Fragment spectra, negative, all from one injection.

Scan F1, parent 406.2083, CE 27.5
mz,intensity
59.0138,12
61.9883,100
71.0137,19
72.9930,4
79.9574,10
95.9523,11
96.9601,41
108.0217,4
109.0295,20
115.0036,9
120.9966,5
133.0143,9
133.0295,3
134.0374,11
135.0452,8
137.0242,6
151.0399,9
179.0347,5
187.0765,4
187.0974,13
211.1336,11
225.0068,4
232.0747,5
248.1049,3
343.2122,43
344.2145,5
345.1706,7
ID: Tentative composition C18H32NO9-. (p = 0.59).
Peaks: m/z 59.0138 C2H3O2-; m/z 71.0137 C3H3O2-; m/z 109.0295 C6H5O2-; m/z 115.0036 C4H3O4-; m/z 133.0143 C4H5O5-; m/z 134.0374 C8H6O2-•; m/z 135.0452 C8H7O2-; m/z 137.0242 C7H5O3-; m/z 151.0399 C8H7O3-; m/z 179.0347 C9H7O4-; m/z 187.0974 C9H15O4-; m/z 211.1336 C12H19O3-

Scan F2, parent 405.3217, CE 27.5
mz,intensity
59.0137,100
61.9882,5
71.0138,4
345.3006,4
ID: Tentative composition C22H45O6-. (p = 0.78).
Peaks: m/z 59.0137 C2H3O2-; m/z 71.0138 C3H3O2-

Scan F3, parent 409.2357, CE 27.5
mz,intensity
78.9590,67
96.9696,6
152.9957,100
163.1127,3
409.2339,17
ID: Probably LPA 16:0, C19H39O7P, as [M-H]-. (p = 0.84).
Peaks: m/z 78.9590 O3P-; m/z 96.9696 H2O4P-; m/z 152.9957 C3H6O5P-; m/z 409.2339 precursor

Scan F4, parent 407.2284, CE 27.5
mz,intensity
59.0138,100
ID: Tentative composition C19H35O9-. (p = 0.52).
Peaks: m/z 59.0138 C2H3O2-

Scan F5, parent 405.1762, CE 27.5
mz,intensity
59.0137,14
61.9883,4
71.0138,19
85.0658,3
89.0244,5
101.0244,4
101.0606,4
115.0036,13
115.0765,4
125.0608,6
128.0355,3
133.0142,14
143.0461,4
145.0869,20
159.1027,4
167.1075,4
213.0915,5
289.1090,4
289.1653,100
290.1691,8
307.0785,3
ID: C18H29O10-; most likely C18H30O10 as [M-H]-. No structure assigned.

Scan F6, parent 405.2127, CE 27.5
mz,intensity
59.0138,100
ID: Small ions: 59.0138 C2H3O2-. Tentative formulas, best first: C19H33O9- (77% of fragment height). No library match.

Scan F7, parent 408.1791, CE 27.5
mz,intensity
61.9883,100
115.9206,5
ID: Tentative formulas, best first: C17H31NO8P- (82% of fragment height). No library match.

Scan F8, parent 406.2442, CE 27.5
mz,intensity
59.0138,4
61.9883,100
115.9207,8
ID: Tentative formulas, best first: C19H36NO8- (73% of fragment height). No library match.

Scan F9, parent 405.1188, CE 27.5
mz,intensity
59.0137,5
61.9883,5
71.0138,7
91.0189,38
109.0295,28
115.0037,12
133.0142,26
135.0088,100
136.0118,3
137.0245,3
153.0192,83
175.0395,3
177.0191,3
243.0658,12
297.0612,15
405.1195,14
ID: [M-H]- of C20H22O9; a weak lead is O=C(OCc1ccccc1)c1ccc(OC2OC(CO)C(O)C(O)C2O)cc1O or something close to it. (p = 0.52).
Ranked candidates for C20H22O9 [M-H]-: O=C(OCc1ccccc1)c1c(O)cccc1OC1OC(CO)C(O)C(O)C1O, p=30%; O=C(OCc1ccccc1)c1ccc(OC2OC(CO)C(O)C(O)C2O)cc1O, p=3%; trichocarpin, O=C(OCc1ccccc1)c1cc(O)ccc1OC1OC(CO)C(O)C(O)C1O, p=3%; other, p=64%
Peaks: m/z 59.0137 C2H3O2-; m/z 71.0138 C3H3O2-; m/z 109.0295 C6H5O2-; m/z 115.0037 C4H3O4-; m/z 133.0142 C4H5O5-; m/z 153.0192 C7H5O4-; m/z 405.1195 precursor

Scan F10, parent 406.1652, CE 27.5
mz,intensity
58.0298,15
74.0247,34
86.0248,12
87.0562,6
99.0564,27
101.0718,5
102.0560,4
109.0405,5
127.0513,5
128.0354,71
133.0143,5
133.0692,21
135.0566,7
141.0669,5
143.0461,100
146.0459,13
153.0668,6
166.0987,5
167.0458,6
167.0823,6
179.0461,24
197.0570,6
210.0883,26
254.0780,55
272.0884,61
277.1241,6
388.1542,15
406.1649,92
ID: [M-H]- of C16H29N3O7S; a weak lead is CCCCCC(O)SCC(NC(=O)CCC(N)C(=O)O)C(=O)NCC(=O)O or something close to it. Likely class: Carboxylic acids and derivatives. (p = 0.52).
Peaks: m/z 58.0298 C2H4NO-; m/z 74.0247 C2H4NO2-; m/z 86.0248 C3H4NO2-; m/z 87.0562 C3H7N2O-; m/z 99.0564 C4H7N2O-; m/z 101.0718 C4H9N2O-; m/z 102.0560 C4H8NO2-; m/z 109.0405 C5H5N2O-; m/z 127.0513 C5H7N2O2-; m/z 128.0354 C5H6NO3-; m/z 133.0143 C4H5O5-; m/z 133.0692 C6H13OS-; m/z 135.0566 C7H7N2O-; m/z 141.0669 C6H9N2O2-; m/z 143.0461 C5H7N2O3-; m/z 146.0459 C5H8NO4-; m/z 153.0668 C7H9N2O2-; m/z 166.0987 C8H12N3O-; m/z 167.0458 C7H7N2O3-; m/z 167.0823 C8H11N2O2-; m/z 179.0461 C8H7N2O3-; m/z 197.0570 C8H9N2O4-; m/z 210.0883 C9H12N3O3-; m/z 254.0780 C10H12N3O5-; m/z 277.1241 C11H21N2O4S-; m/z 406.1649 precursor

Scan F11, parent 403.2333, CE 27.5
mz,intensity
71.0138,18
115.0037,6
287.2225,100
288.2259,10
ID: C20H35O8-; most likely C20H36O8 as [M-H]-. No structure assigned.

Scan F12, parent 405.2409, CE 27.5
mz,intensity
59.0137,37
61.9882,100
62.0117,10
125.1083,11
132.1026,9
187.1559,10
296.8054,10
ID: Small ions: 125.1083 C7H13N2-, 59.0137 C2H3O2-. No formula scored well. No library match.

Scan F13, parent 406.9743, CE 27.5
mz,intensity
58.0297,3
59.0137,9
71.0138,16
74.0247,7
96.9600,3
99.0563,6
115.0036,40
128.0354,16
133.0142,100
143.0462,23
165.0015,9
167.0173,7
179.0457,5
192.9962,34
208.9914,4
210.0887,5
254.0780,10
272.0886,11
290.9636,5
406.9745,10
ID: Small ions: 143.0462 C5H7N2O3-, 128.0354 C5H6NO3-, 115.0036 C4H3O4-, 99.0563 C4H7N2O-, 74.0247 C2H4NO2-, 71.0138 C3H3O2-, 59.0137 C2H3O2-. No formula scored well. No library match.

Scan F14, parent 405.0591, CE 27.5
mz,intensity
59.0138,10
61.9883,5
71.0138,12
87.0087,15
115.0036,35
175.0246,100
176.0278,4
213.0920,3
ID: Small ions: 115.0036 C4H3O4-, 87.0087 C3H3O3-, 71.0138 C3H3O2-, 59.0138 C2H3O2-. No formula scored well. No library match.

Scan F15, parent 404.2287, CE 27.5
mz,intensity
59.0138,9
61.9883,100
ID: Small ions: 59.0138 C2H3O2-. Tentative formulas, best first: C19H34NO8- (71% of fragment height). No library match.

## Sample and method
Organism listed for the study: Solanum nigrum
Acquired on: Q Exactive
Study: Reference metabolome of Solanum nigrum, several tissues, redundant spectra removed
